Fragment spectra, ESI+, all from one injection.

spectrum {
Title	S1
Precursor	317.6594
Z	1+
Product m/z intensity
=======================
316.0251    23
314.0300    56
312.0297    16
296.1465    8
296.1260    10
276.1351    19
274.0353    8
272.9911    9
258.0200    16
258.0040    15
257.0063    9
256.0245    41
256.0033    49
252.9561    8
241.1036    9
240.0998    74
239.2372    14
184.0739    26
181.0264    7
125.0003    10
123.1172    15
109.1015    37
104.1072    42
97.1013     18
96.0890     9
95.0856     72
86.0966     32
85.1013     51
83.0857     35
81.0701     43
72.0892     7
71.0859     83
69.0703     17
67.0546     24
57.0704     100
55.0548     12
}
Fragments with one fitting formula: 109.1015 C8H13+, 104.1072 C5H14NO+, 97.1013 C7H13+, 95.0856 C7H11+, 86.0966 C5H12N+, 85.1013 C6H13+, 83.0857 C6H11+, 81.0701 C6H9+, 71.0859 C5H11+, 69.0703 C5H9+, 67.0546 C5H7+, 57.0704 C4H9+, 55.0548 C4H7+. Commonly read as 104.1072 (choline), though other structures fit. RT = 307 s

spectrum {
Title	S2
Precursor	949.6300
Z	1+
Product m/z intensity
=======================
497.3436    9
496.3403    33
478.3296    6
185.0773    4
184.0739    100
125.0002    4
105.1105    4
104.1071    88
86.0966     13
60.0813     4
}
Fragments with one fitting formula: 104.1071 C5H14NO+, 86.0966 C5H12N+. Commonly read as 104.1071 (choline), though other structures fit. RT = 307 s

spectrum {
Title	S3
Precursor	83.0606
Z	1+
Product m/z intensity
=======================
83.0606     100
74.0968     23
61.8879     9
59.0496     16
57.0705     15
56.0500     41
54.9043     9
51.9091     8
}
Tentatively Fomepizole, Cc1cn[nH]c1 (C4H6N2, [M+H]+). RT = 311 s

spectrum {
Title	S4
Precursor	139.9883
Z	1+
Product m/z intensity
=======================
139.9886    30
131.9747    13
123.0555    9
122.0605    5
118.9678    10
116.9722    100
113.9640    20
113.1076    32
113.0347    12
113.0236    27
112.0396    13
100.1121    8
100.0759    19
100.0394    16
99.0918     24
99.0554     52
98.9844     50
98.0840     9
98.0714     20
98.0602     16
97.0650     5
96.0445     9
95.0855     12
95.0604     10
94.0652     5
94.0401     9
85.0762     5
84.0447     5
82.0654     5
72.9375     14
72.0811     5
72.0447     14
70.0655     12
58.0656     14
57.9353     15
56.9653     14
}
Unknown. RT = 311 s

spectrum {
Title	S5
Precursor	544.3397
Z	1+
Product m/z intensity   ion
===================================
544.3398    4           C28H51NO7P+ (precursor)
486.2678    4
485.2643    15
339.2897    3
184.0739    51          C5H15NO4P+
146.9822    11
125.0002    4
105.1106    4
104.1072    100         C5H14NO+
86.0966     21          C5H12N+
60.0812     4
}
Tentatively the lipid LPC 20:4 (C28H50NO7P, [M+H]+). (p = 0.60). RT = 311 s

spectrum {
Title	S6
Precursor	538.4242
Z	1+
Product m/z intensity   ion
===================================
538.4255    7           C28H61NO6P+ (precursor)
264.2689    2
184.0741    23          C5H15NO4P+
125.0003    6           C2H6O4P+
105.1106    5
104.1072    100         C5H14NO+
86.0966     12          C5H12N+
60.0813     4           C3H10N+
}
Likely formula C28H60NO6P ([M+H]+, ion C28H61NO6P+). Likely class: Glycerophospholipids. (p = 0.88). RT = 312 s

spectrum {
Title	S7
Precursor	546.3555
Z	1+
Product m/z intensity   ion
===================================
546.3551    5           C26H54NNaO7P+ (precursor)
488.2831    7
487.2798    23          C23H45NaO7P+ (loss of C3H9N)
341.3052    5           C21H41O3+
184.0739    3
146.9821    17          C2H5NaO4P+
105.1105    5
104.1071    100         C5H14NO+
86.0965     17          C5H12N+
71.0858     2
57.0704     2
}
Likely formula C26H54NO7P ([M+Na]+, ion C26H54NNaO7P+). Likely class: Glycerophospholipids. (p = 0.98). RT = 322 s

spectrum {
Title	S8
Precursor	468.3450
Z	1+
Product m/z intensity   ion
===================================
451.3627    6
447.3482    4
426.3075    5
425.3032    15          C21H46O6P+ (loss of C2H5N)
328.3289    3
327.3258    8           C21H43O2+
313.3306    6
312.3271    3
296.3231    4
295.3194    12
294.3164    4
283.1755    5
184.0741    5           C5H15NO4P+
177.1127    6
173.0215    9           C3H10O6P+
155.0108    15          C3H8O5P+
142.0266    7           C2H9NO4P+
133.0865    25
124.0163    4
111.1171    4
98.9844     22          H4O4P+
97.1013     6           C7H13+
90.0631     3
89.0599     60
85.1014     27          C6H13+
83.0858     6           C6H11+
75.0444     58          C3H7O2+
71.0859     39          C5H11+
62.0605     100         C2H8NO+
57.0704     36          C4H9+
57.0340     9           C3H5O+
}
Likely the lipid LPE O-18:0 (C23H50NO6P, [M+H]+). (p = 0.70). RT = 326 s

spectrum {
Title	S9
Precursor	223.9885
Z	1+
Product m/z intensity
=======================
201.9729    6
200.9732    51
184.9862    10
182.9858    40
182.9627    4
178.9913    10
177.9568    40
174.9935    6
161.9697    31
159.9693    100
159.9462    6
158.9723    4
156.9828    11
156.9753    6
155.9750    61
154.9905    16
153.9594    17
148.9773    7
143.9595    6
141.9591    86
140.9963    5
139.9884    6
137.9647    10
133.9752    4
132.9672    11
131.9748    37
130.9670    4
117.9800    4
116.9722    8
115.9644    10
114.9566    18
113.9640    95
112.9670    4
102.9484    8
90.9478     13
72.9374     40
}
Likely inorganic or metal-containing ion. (p = 0.80). RT = 327 s

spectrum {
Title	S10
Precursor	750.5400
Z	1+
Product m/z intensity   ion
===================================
609.5248    4
185.0774    7
184.0740    100         C5H15NO4P+
125.0003    5           C2H6O4P+
119.0859    2
95.0856     3
93.0700     3
91.0544     3
86.0966     11          C5H12N+
85.1014     10          C6H13+
81.0701     3
71.0859     16          C5H11+
67.0547     3
60.0813     3
57.0704     16          C4H9+
57.0340     7           C3H5O+
}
Ion formula probably C43H77NO7P+. Likely class: Glycerophospholipids. (p = 0.82). RT = 330 s

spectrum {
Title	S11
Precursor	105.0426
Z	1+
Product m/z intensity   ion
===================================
64.0162     100         C2H3NNa+ (loss of C2H3N)
60.0813     15
60.0449     3
58.0657     32
}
Ion formula probably C4H6N2Na+. Another ion of the same compound would help confirm this. (p = 0.73). RT = 335 s

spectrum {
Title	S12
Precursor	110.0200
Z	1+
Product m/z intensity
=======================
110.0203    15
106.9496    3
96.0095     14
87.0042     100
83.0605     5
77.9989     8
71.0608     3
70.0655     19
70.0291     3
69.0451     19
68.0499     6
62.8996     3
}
Unknown. RT = 342 s

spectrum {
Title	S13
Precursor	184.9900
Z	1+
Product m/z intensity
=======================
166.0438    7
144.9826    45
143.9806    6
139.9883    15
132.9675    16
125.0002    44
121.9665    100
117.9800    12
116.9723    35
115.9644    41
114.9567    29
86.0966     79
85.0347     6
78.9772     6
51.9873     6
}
Likely inorganic or metal-containing ion. (p = 0.80). RT = 343 s

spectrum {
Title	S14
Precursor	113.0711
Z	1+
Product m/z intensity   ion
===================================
113.0712    15          C5H9N2O+ (precursor)
96.0810     2
95.0605     2
84.0639     5
83.0858     2
83.0606     100         C4H7N2+ (loss of CH2O)
72.0811     7
72.0447     2
71.0608     3
70.0655     6           C4H8N+ (loss of HNCO)
59.0609     5           C2H7N2+ (loss of C3H2O)
54.0345     11          C3H4N+ (loss of C2H5NO)
}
Likely formula C5H8N2O ([M+H]+, ion C5H9N2O+). (p = 0.75). RT = 349 s

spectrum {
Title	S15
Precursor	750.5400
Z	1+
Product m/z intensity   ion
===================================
609.5237    3
185.0772    7
184.0740    100         C5H15NO4P+
125.0003    6           C2H6O4P+
119.0859    2
95.0857     3
93.0701     3
91.0544     3
86.0966     9           C5H12N+
85.1014     14          C6H13+
81.0701     4           C6H9+
79.0545     2
71.0859     20          C5H11+
69.0702     3
67.0546     3
60.0813     2
57.0704     22          C4H9+
57.0340     8           C3H5O+
}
Ion formula probably C43H77NO7P+. Likely class: Glycerophospholipids. (p = 0.82). RT = 351 s

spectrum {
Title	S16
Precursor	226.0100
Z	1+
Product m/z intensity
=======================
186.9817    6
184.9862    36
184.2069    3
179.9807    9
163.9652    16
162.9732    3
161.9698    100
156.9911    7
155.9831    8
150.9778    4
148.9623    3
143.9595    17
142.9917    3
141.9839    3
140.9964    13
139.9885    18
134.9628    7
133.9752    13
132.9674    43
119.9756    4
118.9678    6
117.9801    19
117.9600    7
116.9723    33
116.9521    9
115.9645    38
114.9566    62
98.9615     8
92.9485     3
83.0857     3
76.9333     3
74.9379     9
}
Likely inorganic or metal-containing ion. (p = 0.80). RT = 354 s

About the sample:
Species: Mus musculus
Instrument: Q Exactive
Study design: Mice were raised for 10 weeks under normal oxygen or intermittent hypoxia. Blood plasma was profiled by untargeted LC-MS to look for metabolic differences.
Preparation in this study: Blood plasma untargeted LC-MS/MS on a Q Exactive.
Run details: time: 10 weeks; material: blood plasma
Data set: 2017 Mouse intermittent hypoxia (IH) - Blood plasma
Tags: intermittent hypoxia, Blood plasma
